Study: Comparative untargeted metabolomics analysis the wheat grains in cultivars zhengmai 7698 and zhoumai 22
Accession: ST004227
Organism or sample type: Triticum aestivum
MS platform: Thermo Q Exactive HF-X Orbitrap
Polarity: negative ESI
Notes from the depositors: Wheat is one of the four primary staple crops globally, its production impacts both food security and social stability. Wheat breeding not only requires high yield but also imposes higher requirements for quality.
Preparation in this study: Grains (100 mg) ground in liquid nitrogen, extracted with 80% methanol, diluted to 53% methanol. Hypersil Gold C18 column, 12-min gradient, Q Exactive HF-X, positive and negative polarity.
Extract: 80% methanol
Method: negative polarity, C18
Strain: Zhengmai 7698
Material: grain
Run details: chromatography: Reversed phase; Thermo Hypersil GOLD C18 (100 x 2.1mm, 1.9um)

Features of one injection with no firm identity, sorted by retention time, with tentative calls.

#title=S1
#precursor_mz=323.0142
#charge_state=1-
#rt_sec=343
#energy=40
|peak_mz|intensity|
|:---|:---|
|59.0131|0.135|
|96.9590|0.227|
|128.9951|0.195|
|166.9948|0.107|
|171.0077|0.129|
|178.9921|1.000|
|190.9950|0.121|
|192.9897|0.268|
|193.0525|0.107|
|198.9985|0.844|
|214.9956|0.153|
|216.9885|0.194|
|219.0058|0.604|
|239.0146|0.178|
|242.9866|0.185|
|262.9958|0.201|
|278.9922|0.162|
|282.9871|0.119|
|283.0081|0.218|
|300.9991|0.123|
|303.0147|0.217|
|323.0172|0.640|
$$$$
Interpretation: No annotation.

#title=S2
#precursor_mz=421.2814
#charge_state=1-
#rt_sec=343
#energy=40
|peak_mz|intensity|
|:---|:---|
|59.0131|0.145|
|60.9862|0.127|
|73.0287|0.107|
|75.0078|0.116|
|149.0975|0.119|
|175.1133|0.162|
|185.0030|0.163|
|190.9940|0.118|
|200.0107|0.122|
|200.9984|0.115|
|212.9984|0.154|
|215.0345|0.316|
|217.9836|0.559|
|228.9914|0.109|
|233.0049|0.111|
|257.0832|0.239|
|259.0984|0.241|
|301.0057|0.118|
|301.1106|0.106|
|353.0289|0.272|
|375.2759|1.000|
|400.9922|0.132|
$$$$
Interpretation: Ion formula probably C21H41O8-.

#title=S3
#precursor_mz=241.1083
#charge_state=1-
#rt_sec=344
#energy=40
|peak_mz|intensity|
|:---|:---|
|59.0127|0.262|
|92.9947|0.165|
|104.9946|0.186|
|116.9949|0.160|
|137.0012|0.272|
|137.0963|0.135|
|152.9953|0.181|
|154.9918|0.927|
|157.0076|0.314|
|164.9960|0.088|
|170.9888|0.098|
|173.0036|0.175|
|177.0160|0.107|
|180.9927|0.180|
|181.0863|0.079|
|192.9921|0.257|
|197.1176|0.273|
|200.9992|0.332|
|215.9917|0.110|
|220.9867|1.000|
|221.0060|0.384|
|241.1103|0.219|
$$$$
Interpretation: Composition C12H17O5-; not identified further. This ion alone may not settle the call. Much of the strong signal is not assigned to this ion. The spectrum may be mixed.

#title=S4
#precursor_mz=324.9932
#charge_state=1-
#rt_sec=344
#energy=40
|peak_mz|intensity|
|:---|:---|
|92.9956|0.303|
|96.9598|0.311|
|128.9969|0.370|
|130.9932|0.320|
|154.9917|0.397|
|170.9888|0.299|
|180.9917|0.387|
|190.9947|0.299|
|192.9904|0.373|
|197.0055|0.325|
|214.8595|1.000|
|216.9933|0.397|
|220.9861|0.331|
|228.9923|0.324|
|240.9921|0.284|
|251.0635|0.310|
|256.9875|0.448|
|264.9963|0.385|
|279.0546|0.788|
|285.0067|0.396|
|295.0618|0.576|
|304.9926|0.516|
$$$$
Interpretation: Reads as metal adduct ion. (p = 0.51) The spectrum may be mixed.

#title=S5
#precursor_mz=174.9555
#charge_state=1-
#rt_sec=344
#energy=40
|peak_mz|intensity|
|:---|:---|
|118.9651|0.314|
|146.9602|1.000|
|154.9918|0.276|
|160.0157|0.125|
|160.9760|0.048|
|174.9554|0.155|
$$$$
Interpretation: Reads as inorganic or metal-containing ion. (p = 0.80)

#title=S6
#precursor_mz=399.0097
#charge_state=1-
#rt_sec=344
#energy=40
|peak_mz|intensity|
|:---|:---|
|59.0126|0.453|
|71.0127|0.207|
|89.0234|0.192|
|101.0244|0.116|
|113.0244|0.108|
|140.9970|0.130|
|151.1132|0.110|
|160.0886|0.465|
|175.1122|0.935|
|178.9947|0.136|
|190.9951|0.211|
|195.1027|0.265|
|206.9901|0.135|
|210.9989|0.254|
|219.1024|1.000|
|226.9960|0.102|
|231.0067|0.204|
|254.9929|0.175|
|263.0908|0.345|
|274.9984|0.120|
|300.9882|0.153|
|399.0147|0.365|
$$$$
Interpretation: Unassigned. The spectrum may be mixed.

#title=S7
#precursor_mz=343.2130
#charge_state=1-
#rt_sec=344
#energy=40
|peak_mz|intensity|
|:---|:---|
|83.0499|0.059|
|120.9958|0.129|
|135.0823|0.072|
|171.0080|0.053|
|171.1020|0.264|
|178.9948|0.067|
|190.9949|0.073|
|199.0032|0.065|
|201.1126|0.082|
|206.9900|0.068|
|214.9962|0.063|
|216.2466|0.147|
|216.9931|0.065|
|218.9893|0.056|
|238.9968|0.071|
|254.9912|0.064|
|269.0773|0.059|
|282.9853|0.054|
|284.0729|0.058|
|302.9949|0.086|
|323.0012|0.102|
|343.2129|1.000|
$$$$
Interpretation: The ion at 171.1020 would be the monomer if this is a proton-bound dimer. The spectrum may be mixed.

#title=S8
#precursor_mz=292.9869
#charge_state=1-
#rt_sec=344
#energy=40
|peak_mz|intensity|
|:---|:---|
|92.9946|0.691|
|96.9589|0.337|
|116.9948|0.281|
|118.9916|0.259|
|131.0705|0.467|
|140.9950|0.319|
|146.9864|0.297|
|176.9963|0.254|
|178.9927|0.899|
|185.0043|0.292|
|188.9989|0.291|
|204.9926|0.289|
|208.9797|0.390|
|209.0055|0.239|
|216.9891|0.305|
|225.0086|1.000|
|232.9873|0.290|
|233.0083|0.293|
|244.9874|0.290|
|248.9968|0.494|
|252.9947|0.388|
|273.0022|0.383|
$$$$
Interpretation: Not annotated. The spectrum may be mixed.

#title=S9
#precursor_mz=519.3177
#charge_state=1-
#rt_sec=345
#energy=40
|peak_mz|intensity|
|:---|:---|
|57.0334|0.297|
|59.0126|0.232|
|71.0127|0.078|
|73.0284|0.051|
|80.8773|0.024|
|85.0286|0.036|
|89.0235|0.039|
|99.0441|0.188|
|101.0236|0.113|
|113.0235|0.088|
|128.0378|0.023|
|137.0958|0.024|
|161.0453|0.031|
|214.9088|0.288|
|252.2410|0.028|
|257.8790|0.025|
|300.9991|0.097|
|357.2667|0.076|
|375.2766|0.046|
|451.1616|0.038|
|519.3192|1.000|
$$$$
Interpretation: No annotation.

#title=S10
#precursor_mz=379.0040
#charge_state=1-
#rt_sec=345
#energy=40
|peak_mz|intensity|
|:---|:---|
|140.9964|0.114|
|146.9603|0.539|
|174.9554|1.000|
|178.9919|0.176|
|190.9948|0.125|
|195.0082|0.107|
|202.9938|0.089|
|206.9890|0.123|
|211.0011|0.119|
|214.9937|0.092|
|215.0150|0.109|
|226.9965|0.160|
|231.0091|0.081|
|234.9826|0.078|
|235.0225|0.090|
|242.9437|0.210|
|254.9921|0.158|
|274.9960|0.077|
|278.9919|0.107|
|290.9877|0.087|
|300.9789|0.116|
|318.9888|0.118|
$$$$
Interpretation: No confident match or formula. The spectrum may be mixed.

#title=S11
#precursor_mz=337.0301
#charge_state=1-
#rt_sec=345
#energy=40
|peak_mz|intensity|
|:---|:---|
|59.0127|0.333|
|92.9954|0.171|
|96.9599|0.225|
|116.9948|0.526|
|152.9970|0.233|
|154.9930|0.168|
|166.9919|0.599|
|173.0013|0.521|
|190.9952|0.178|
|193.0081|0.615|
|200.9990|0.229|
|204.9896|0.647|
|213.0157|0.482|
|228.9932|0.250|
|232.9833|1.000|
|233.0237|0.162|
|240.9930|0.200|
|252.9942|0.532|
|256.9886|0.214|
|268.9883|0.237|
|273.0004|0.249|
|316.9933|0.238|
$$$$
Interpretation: Not annotated. The spectrum may be mixed.

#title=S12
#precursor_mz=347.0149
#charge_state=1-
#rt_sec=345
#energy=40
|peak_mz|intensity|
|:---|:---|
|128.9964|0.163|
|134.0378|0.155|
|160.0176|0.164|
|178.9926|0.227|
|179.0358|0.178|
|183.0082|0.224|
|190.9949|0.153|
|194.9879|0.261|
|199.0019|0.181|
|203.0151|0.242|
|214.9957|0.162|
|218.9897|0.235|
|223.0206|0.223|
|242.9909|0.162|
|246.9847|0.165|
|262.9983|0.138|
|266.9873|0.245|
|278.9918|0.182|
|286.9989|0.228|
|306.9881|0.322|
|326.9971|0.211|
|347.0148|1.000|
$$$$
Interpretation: Reads as metal adduct ion. A better scan would help confirm this. (p = 0.68) The spectrum may be mixed.

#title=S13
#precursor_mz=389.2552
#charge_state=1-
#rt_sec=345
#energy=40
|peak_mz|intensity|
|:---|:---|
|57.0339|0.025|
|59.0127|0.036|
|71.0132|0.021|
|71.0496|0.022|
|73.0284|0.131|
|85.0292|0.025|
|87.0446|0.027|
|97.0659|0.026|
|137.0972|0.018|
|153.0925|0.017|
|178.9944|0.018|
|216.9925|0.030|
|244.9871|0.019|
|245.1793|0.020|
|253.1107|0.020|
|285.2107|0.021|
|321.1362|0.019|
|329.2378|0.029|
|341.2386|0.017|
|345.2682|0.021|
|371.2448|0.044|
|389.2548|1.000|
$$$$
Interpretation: No annotation.

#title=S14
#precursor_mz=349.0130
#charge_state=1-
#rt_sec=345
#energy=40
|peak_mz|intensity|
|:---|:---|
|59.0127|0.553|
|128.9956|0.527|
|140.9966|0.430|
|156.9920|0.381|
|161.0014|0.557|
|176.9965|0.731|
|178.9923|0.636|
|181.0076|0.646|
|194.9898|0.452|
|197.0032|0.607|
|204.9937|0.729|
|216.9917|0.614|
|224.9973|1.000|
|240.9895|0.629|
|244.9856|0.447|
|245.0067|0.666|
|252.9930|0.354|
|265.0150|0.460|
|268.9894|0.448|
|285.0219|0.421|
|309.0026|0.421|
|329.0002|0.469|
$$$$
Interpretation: No annotation. The spectrum may be mixed.

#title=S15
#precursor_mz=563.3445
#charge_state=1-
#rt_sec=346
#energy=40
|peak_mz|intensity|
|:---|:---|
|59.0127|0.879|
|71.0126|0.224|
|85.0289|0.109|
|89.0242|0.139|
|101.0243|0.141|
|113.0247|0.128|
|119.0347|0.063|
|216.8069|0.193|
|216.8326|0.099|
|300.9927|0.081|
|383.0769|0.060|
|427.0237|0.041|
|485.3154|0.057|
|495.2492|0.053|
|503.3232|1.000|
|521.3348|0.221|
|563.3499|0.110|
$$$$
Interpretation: Ion formula probably C28H51O11-. This ion alone may not settle the call.

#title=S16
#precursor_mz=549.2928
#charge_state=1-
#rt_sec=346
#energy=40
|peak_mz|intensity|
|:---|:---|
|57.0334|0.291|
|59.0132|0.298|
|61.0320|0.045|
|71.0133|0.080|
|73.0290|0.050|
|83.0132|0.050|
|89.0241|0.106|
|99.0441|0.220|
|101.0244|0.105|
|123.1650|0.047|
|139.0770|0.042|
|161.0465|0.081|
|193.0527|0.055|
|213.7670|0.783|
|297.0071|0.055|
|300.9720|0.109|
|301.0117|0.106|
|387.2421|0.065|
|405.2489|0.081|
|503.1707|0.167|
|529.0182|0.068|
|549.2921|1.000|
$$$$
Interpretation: Unassigned.

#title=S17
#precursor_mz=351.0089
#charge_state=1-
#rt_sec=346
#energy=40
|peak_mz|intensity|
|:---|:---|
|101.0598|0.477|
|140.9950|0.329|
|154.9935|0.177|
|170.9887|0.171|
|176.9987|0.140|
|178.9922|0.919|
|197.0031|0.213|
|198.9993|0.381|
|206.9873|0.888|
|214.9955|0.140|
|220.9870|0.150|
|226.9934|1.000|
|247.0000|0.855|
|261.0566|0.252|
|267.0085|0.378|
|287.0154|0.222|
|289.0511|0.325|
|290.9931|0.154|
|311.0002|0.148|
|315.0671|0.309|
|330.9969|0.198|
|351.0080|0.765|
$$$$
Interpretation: No annotation.

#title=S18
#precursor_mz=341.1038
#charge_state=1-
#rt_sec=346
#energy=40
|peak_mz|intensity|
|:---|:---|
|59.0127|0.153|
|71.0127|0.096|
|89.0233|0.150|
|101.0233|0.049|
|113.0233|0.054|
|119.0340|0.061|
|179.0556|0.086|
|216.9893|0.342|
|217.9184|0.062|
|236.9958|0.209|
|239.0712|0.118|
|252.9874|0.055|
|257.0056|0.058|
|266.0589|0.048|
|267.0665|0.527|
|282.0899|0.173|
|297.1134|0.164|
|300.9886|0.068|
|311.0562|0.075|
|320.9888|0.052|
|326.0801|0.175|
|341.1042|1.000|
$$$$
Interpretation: Unknown. The spectrum may be mixed.

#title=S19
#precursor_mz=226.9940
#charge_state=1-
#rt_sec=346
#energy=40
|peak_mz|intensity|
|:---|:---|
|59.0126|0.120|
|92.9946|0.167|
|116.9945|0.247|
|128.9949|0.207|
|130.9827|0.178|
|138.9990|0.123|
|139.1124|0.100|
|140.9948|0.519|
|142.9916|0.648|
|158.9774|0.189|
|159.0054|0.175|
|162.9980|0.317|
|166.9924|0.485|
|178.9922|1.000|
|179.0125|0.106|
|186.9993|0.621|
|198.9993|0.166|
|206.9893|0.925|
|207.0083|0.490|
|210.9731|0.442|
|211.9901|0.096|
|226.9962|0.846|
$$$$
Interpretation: Not annotated. The spectrum may be mixed.

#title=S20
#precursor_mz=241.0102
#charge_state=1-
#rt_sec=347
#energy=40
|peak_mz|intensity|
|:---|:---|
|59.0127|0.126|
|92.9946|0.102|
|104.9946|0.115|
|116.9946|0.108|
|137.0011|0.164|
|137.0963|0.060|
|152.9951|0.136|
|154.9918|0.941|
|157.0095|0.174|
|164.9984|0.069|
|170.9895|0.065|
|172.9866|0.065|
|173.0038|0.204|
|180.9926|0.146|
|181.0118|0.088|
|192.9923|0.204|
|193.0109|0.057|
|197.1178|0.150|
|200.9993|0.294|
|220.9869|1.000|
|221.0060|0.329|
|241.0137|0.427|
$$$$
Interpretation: Ion formula probably C6H4F7O2-. This spectrum alone may not be enough to confirm it. The spectrum may be mixed.

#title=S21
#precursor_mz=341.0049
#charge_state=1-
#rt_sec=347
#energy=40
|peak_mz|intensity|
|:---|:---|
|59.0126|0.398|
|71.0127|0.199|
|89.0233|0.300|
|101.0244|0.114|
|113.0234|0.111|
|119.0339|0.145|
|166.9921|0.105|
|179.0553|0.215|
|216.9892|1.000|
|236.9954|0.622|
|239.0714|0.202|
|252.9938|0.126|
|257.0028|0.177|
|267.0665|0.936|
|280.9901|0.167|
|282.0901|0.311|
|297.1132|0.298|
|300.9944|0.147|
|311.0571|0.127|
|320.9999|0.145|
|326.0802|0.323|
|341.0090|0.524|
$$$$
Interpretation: Unknown. The spectrum may be mixed.

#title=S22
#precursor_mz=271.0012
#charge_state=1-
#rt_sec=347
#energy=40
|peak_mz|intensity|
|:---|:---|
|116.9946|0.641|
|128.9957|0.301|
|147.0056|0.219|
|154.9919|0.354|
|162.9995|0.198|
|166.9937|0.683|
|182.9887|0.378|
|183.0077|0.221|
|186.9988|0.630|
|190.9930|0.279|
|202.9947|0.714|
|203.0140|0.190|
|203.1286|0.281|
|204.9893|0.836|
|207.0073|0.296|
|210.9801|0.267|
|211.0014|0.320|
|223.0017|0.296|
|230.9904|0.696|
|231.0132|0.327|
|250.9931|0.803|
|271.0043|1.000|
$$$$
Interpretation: Precursor loses HF to 250.9931. The spectrum may be mixed.
